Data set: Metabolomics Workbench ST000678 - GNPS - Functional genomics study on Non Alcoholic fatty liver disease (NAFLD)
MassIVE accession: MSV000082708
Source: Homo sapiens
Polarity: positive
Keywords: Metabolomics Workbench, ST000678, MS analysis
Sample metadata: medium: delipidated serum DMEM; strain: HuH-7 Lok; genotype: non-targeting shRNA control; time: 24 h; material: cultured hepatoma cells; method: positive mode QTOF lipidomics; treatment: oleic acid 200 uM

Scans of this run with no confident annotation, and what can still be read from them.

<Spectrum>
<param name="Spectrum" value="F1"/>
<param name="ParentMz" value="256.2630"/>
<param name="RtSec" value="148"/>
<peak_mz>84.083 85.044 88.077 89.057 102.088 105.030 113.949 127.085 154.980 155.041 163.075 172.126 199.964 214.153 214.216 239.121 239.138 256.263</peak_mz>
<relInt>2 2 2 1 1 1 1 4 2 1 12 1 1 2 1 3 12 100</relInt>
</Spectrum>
Unassigned.

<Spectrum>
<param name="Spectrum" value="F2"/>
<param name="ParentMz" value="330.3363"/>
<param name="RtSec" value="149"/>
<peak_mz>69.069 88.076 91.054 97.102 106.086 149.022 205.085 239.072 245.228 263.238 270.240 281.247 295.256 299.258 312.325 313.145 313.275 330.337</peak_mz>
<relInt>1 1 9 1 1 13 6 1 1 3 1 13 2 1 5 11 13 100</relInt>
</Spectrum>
Ion formula probably C20H44NO2+.

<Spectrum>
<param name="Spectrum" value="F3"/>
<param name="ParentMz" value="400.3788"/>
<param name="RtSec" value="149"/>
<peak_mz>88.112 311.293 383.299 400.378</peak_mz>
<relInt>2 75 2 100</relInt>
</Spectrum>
Ion formula probably C24H50NO3+. (p = 0.72).
Ranked candidates for C24H50NO3 [M]+: 2-hydroxyethyl-dimethyl-(2-octadecanoyloxyethyl)azanium, CCCCCCCCCCCCCCCCCC(=O)OCC[N+](C)(C)CCO 0.14 | none of these 0.86
Peaks: 311.293 = C20H39O2+ | 400.378 = C24H50NO3+ precursor

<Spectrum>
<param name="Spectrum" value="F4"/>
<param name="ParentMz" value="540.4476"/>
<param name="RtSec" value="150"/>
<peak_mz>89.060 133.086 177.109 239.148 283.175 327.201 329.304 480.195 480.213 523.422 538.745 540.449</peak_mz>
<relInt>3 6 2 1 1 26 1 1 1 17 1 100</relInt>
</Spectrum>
Likely formula C28H58O8 ([M+NH4]+, ion C28H62NO8+). (p = 0.86).
Ranked candidates for C28H58O8 [M+NH4]+: CCCCCCCCCCCCCCOCCOCCOCCOCCOCCOCCOCCO 0.26 | CCCCCCCCCCCCC(C)OCCOCCOCCOCCOCCOCCOCCO (in silico) 0.06 | none of these 0.68
Peaks: 239.148 = C10H23O6+ | 283.175 = C12H27O7+ | 327.201 = C14H31O8+ | 523.422 = C28H59O8+ | 540.449 = C28H62NO8+ precursor

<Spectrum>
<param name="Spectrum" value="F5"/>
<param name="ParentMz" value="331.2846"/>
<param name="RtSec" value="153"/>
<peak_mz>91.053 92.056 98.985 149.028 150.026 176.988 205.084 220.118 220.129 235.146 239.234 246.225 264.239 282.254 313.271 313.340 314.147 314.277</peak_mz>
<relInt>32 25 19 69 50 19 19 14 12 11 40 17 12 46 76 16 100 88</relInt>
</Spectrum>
Unknown.

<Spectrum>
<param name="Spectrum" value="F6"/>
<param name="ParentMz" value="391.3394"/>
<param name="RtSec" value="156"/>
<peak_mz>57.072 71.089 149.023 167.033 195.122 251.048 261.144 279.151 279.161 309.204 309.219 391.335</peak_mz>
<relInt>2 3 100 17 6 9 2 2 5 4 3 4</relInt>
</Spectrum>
Ion formula probably C29H43+. This spectrum alone may not be enough to confirm it. Some main peaks are unassigned, so the spectrum may be mixed.

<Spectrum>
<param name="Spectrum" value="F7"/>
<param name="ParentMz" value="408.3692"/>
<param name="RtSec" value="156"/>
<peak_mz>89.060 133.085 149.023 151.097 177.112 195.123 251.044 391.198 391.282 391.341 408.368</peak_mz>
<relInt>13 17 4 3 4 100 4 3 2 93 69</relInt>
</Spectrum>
[M+NH4]+ of C22H46O5; a weak lead is 2-[2-[2-(2-tetradecoxyethoxy)ethoxy]ethoxy]ethanol, CCCCCCCCCCCCCCOCCOCCOCCOCCO or something close to it. (p = 0.51).
Ranked candidates for C22H46O5 [M+NH4]+: 2-[2-[2-(2-tetradecoxyethoxy)ethoxy]ethoxy]ethanol, CCCCCCCCCCCCCCOCCOCCOCCOCCO 0.51 | none of these 0.49
Peaks: 195.123 = C8H19O5+ | 391.341 = C22H47O5+ | 408.368 = C22H50NO5+ precursor

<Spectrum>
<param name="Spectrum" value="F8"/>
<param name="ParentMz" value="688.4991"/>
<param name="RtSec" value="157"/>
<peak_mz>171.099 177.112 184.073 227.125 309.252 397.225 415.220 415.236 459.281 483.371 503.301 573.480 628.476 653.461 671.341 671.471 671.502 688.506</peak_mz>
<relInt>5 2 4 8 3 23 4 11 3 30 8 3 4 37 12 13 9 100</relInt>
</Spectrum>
Precursor loses NH3 to 671.471, H2O + NH3 to 653.461, C2H4O2 to 628.476.

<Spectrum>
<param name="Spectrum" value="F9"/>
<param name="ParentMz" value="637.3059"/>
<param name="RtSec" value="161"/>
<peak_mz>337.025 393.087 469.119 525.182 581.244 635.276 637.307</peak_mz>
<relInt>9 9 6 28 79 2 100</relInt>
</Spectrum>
Ion formula probably C33H51O8P2+. This ion alone may not settle the call. (p = 0.76).
Peaks: 393.087 = C15H23O8P2+ | 469.119 = C21H27O8P2+ | 525.182 = C25H35O8P2+ | 581.244 = C29H43O8P2+ | 637.307 = C33H51O8P2+ precursor

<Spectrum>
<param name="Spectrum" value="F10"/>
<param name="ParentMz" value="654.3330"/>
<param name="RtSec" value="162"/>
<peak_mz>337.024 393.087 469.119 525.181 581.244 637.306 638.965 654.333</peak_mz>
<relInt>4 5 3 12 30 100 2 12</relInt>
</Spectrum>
[M+NH4]+ of C33H50O8P2; best candidate, uncertain: CC(C)(C)c1ccc(OP2(=O)OCC3(CO2)COP(=O)(Oc2ccc(C(C)(C)C)cc2C(C)(C)C)OC3)c(C(C)(C)C)c1. (p = 0.63).
Ranked candidates for C33H50O8P2 [M+NH4]+: CC(C)(C)c1ccc(OP2(=O)OCC3(CO2)COP(=O)(Oc2ccc(C(C)(C)C)cc2C(C)(C)C)OC3)c(C(C)(C)C)c1 0.63 | none of these 0.37
Peaks: 393.087 = C15H23O8P2+ | 525.181 = C25H35O8P2+ | 581.244 = C29H43O8P2+ | 637.306 = C33H51O8P2+ | 654.333 = C33H54NO8P2+ precursor

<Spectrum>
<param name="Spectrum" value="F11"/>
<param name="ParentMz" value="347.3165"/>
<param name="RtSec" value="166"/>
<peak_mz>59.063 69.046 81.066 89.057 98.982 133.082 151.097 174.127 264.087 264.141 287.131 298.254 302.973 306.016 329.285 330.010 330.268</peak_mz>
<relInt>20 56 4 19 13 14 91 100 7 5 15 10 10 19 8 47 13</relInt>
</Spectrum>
Ion formula C20H43O4+; adduct and structure open. This ion alone may not settle the call.

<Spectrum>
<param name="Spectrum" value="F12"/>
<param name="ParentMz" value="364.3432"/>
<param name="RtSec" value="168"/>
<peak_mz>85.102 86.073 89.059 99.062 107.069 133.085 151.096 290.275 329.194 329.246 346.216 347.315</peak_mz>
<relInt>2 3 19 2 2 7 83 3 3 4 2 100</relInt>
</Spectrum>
[M+NH4]+ of C20H42O4; probably 2-[2-(2-tetradecoxyethoxy)ethoxy]ethanol, CCCCCCCCCCCCCCOCCOCCOCCO or a near isomer. (p = 0.71).
Ranked candidates for C20H42O4 [M+NH4]+: 2-[2-(2-tetradecoxyethoxy)ethoxy]ethanol, CCCCCCCCCCCCCCOCCOCCOCCO 0.71 | none of these 0.29
Peaks: 151.096 = C6H15O4+ | 347.315 = C20H43O4+

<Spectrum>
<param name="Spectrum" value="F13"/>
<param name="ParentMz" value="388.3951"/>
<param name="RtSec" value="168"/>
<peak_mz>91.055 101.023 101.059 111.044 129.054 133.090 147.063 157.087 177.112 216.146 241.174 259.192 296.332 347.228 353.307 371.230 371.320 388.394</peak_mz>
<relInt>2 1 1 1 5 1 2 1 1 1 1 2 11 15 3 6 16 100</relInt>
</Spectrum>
Ion formula C27H50N+; adduct and structure open.

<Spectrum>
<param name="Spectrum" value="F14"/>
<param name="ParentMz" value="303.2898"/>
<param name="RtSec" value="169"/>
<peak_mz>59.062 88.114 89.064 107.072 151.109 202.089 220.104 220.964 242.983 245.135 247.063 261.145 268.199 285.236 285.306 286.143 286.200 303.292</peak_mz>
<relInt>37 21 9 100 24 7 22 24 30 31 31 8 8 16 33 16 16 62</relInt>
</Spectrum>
Ion formula C18H39O3+; adduct and structure open. This ion alone may not settle the call.

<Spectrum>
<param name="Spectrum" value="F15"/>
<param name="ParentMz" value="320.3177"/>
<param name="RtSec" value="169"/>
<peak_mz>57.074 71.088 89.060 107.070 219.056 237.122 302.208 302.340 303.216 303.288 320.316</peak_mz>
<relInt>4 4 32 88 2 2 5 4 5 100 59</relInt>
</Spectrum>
[M+NH4]+ of C18H38O3; a weak lead is 2-(2-tetradecoxyethoxy)ethanol, CCCCCCCCCCCCCCOCCOCCO or something close to it. (p = 0.61).
Ranked candidates for C18H38O3 [M+NH4]+: 2-(2-tetradecoxyethoxy)ethanol, CCCCCCCCCCCCCCOCCOCCO 0.61 | none of these 0.39
Peaks: 107.070 = C4H11O3+ | 303.288 = C18H39O3+ | 320.316 = C18H42NO3+ precursor

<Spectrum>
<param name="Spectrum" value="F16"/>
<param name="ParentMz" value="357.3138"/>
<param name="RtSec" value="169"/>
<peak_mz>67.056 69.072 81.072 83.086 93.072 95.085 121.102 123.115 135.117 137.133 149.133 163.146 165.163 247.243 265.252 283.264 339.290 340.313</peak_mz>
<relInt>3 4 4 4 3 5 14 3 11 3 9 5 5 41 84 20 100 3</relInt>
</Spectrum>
By mass alone: 149.133 C11H17+, 135.117 C10H15+, 121.102 C9H13+.

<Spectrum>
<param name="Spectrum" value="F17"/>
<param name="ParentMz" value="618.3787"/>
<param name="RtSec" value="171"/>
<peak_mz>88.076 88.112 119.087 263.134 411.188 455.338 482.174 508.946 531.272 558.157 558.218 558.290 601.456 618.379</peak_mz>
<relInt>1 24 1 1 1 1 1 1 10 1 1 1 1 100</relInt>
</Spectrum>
By mass alone: 88.112 C5H14N+, 88.076 C4H10NO+.

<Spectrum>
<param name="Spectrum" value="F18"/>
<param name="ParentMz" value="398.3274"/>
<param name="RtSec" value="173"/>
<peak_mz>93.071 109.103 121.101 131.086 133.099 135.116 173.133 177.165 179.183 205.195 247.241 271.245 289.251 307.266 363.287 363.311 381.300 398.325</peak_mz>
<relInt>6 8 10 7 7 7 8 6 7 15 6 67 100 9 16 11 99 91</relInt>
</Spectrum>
Likely formula C23H40O4 ([M+NH4]+, ion C23H44NO4+). (p = 0.97).
Peaks: 93.071 = C7H9+ | 121.101 = C9H13+ | 131.086 = C10H11+ | 135.116 = C10H15+ | 173.133 = C13H17+ | 177.165 = C13H21+ | 205.195 = C15H25+ | 247.241 = C18H31+ | 289.251 = C20H33O+ | 363.287 = C23H39O3+ | 363.311 = C23H41NO2+• | 381.300 = C23H41O4+ | 398.325 = C23H44NO4+ precursor

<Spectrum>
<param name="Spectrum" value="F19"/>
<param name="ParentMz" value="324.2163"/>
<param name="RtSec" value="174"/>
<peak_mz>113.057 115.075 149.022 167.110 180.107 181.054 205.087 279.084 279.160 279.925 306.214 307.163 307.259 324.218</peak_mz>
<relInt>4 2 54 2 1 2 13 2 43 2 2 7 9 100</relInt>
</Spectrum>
Ion formula probably C18H30NO4+. This scan alone may not settle the call.

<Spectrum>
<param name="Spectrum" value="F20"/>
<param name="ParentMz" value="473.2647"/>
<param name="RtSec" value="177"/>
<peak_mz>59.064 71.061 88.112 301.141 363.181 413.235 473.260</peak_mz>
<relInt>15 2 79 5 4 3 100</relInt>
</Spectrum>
Formula candidates: C26H37N2O6+ (score 0.13, explains 72%). By mass alone: 88.112 C5H14N+.

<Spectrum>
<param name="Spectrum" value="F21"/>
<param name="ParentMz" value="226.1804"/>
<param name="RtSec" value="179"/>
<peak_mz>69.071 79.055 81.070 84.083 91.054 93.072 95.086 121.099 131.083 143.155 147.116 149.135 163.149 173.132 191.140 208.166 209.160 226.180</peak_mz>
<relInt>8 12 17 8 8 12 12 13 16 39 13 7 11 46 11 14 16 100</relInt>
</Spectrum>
Ion formula C13H24NO2+; adduct and structure open.

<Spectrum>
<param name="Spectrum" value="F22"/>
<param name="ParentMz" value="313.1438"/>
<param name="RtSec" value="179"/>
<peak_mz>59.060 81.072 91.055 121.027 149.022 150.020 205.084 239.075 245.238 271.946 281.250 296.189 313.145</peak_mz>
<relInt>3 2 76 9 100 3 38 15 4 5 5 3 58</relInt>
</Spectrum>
[M+H]+ of C19H20O4; probably Benzyl butyl phthalate, CCCCOC(=O)c1ccccc1C(=O)OCc1ccccc1 or a near isomer. This scan alone may not settle the call. (p = 0.84).
Ranked candidates for C19H20O4 [M+H]+: Benzyl butyl phthalate, CCCCOC(=O)c1ccccc1C(=O)OCc1ccccc1 0.84 | none of these 0.16
Peaks: 91.055 = C7H7+ | 149.022 = C8H5O3+ | 313.145 = C19H21O4+ precursor

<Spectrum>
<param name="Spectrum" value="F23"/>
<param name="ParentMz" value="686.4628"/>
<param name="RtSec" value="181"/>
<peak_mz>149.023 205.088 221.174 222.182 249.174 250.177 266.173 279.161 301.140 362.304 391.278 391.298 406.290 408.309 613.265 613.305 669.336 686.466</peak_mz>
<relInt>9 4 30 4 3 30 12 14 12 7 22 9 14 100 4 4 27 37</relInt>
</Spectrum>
Ion formula probably C40H64NO8+. This ion alone may not settle the call. (p = 0.59).
Peaks: 149.023 = C8H5O3+ | 221.174 = C11H25O4+ | 279.161 = C19H21NO+• | 362.304 = C23H40NO2+ | 391.298 = C28H39O+ | 408.309 = C24H42NO4+ | 686.466 = C40H64NO8+ precursor

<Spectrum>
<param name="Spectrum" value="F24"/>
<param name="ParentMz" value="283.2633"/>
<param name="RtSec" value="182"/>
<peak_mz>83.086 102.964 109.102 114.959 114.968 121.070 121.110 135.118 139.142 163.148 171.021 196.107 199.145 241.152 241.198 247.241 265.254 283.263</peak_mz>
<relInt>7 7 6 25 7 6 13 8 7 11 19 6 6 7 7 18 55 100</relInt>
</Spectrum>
Likely formula C18H34O2 ([M+H]+, ion C18H35O2+).

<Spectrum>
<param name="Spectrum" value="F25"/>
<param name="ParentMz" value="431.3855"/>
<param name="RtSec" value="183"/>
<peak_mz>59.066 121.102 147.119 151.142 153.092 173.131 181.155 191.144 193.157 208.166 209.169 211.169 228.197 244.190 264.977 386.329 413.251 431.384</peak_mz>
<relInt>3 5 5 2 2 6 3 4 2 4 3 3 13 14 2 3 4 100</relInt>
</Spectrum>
By mass alone: 153.092 C9H13O2+, 121.102 C9H13+.
